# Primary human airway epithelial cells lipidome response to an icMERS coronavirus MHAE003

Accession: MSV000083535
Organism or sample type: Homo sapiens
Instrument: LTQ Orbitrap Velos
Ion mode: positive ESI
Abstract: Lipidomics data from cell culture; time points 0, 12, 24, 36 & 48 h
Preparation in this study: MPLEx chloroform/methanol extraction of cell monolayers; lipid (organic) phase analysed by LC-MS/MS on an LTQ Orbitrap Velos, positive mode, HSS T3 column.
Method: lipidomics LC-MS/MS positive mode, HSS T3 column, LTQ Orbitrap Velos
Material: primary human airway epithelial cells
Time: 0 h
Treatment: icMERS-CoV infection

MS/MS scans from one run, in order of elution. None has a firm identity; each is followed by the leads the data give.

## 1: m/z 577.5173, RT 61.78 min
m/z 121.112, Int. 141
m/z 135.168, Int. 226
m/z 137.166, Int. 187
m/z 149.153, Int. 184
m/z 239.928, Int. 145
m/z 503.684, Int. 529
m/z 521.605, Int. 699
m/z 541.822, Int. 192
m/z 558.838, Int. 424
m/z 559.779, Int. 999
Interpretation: Likely inorganic or metal-containing ion. (p = 0.65)

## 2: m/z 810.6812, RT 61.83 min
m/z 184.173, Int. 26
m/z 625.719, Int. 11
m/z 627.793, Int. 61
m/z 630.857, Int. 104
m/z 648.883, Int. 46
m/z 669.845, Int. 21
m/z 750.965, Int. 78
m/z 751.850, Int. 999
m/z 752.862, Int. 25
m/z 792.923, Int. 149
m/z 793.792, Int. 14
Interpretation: Ion formula probably C48H92NO8+. This ion alone may not settle the call. Much of the strong signal is not assigned to this ion.

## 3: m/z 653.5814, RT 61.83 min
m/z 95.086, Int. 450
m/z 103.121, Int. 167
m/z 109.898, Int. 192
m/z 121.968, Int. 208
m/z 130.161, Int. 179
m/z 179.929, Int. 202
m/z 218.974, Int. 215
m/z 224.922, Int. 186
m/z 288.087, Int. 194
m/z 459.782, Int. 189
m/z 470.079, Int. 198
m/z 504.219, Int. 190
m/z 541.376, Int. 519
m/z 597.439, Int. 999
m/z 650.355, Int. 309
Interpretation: Composition C39H77N2O5+; not identified further. This ion alone may not settle the call.

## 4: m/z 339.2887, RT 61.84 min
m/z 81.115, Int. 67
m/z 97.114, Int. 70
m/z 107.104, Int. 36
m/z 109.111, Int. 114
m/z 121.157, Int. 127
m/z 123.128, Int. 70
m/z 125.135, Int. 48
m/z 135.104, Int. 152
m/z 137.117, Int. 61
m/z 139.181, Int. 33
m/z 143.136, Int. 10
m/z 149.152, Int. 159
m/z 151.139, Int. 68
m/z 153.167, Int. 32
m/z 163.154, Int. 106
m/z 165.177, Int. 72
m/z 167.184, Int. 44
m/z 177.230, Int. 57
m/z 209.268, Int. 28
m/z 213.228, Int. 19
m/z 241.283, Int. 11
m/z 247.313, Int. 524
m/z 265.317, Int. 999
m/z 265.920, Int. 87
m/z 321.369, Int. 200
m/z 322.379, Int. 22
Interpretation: Composition C21H39O3+; not identified further. A better scan would help confirm this. Much of the strong signal is not assigned to this ion.

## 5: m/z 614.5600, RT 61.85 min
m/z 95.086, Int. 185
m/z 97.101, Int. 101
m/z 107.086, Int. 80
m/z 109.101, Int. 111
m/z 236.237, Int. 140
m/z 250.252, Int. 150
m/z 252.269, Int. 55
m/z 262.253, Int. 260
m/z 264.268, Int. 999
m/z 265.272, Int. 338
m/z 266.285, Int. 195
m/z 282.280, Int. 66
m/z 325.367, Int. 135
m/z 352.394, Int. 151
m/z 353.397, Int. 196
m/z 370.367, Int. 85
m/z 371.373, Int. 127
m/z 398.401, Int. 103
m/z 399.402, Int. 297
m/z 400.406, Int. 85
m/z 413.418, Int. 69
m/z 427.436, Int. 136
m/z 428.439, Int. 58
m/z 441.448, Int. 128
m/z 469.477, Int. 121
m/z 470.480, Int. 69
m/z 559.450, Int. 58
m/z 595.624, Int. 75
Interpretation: Low-mass fragments fit 109.101 C8H13+, 107.086 C8H11+, 97.101 C7H13+, 95.086 C7H11+.

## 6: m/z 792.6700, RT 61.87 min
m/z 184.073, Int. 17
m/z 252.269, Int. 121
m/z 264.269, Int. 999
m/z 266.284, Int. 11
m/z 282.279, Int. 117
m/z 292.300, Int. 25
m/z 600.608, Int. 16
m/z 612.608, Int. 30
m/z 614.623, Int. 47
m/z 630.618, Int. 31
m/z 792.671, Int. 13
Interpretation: Likely the lipid HexCer 42:2;O2 (C48H91NO8, [M+H-H2O]+). (p = 0.82).
Annotated peaks: 252.269: C17H34N+ | 264.269: C18H34N+ | 282.279: C18H36NO+ | 614.623: C42H80NO+ | 792.671: C48H90NO7+ precursor

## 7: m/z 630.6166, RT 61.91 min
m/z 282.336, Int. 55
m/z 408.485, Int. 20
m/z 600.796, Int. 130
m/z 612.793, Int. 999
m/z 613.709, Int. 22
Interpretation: Composition C42H80NO2+; not identified further. A better scan would help confirm this. Much of the strong signal is not assigned to this ion.

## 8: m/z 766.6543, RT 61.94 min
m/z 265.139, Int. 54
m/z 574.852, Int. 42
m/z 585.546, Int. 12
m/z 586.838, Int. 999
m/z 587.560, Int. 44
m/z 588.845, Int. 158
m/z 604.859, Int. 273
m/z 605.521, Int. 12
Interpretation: Composition C46H88NO7+; not identified further. A better scan would help confirm this. Much of the strong signal is not assigned to this ion.

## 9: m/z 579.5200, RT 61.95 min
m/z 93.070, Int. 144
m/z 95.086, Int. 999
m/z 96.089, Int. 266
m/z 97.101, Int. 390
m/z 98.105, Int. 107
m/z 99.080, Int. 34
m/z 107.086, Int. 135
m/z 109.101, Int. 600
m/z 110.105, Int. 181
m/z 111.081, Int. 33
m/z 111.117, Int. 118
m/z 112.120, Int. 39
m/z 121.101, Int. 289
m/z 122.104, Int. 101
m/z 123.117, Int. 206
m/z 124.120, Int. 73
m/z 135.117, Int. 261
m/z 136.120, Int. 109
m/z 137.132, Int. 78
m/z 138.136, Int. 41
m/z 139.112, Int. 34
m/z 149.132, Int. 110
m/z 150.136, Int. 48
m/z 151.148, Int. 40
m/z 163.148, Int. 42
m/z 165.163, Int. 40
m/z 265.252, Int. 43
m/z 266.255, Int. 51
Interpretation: Low-mass fragments fit 149.132 C11H17+, 137.132 C10H17+, 135.117 C10H15+, 123.117 C9H15+, 121.101 C9H13+, 111.117 C8H15+, 109.101 C8H13+, 107.086 C8H11+, 97.101 C7H13+, 95.086 C7H11+, 93.070 C7H9+.

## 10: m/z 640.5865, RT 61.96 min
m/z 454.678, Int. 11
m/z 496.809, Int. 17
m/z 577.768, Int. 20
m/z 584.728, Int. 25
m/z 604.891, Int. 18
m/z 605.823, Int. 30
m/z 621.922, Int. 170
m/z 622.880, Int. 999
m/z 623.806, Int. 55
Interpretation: Ion formula probably C39H78NO5+. Much of the strong signal is not assigned to this ion.

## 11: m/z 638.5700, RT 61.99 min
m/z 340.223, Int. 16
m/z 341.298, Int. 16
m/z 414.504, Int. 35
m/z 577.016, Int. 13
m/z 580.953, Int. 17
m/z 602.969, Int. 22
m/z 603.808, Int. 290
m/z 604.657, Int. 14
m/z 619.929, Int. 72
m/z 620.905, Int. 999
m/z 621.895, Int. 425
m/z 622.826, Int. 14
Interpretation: Ion formula probably C39H76NO5+. Much of the strong signal is not assigned to this ion.

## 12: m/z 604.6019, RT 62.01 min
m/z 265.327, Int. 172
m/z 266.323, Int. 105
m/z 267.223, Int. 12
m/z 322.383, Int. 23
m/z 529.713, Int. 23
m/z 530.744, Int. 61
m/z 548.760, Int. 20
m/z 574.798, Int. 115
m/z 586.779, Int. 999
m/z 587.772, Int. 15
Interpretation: Composition C40H78NO2+; not identified further. A better scan would help confirm this.

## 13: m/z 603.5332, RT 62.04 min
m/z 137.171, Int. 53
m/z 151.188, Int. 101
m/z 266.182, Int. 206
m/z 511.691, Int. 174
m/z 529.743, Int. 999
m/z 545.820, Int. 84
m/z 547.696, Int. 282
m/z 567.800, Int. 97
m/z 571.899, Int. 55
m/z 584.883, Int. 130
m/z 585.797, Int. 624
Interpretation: Composition C39H71O4+; not identified further. A better scan would help confirm this.

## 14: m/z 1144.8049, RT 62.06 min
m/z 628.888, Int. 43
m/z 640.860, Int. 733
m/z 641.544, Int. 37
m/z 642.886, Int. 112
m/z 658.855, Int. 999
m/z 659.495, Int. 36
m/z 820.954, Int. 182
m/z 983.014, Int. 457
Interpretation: Ion formula probably C62H114NO17+. A better scan would help confirm this.

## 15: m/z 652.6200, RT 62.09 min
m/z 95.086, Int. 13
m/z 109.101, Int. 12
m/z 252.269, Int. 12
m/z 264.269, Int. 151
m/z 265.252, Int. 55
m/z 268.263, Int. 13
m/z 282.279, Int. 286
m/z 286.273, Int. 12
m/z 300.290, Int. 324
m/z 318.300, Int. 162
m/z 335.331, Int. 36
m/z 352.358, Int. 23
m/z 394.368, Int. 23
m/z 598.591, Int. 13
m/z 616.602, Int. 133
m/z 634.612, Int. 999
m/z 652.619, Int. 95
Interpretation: Tentatively the lipid Cer 41:1;O3 (C41H81NO4, [M+H]+). (p = 0.54).
Annotated peaks: 264.269: C18H34N+ | 265.252: C18H33O+ | 282.279: C18H36NO+ | 300.290: C18H38NO2+ | 318.300: C18H40NO3+ | 616.602: C41H78NO2+ (2 H2O lost) | 634.612: C41H80NO3+ (H2O lost) | 652.619: C41H82NO4+ precursor

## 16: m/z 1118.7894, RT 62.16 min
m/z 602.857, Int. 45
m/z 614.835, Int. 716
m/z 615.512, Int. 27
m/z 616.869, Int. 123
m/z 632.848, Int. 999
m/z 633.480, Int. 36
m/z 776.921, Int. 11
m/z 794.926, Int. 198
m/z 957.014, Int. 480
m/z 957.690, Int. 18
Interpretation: Composition C60H112NO17+; not identified further. A better scan would help confirm this. Much of the strong signal is not assigned to this ion.

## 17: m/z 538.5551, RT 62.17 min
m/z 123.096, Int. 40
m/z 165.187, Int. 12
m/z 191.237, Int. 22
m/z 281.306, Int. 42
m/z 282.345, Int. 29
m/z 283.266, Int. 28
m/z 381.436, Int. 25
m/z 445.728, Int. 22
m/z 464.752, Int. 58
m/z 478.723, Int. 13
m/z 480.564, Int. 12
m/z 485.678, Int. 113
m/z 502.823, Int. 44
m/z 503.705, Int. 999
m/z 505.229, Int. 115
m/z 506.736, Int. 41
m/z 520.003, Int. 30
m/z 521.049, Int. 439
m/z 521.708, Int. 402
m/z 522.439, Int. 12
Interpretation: Ion formula probably C35H72NO2+. A better scan would help confirm this.

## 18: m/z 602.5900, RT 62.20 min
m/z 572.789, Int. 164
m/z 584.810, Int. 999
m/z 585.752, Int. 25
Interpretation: Likely inorganic or metal-containing ion. A better scan would help confirm this. (p = 0.78)

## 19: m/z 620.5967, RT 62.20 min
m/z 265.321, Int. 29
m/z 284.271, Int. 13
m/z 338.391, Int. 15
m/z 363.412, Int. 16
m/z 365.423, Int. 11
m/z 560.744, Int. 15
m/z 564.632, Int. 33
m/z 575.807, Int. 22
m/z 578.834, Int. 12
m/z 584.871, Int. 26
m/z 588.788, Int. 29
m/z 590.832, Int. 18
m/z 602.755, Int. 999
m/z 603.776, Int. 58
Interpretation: Likely inorganic or metal-containing ion. (p = 0.65)
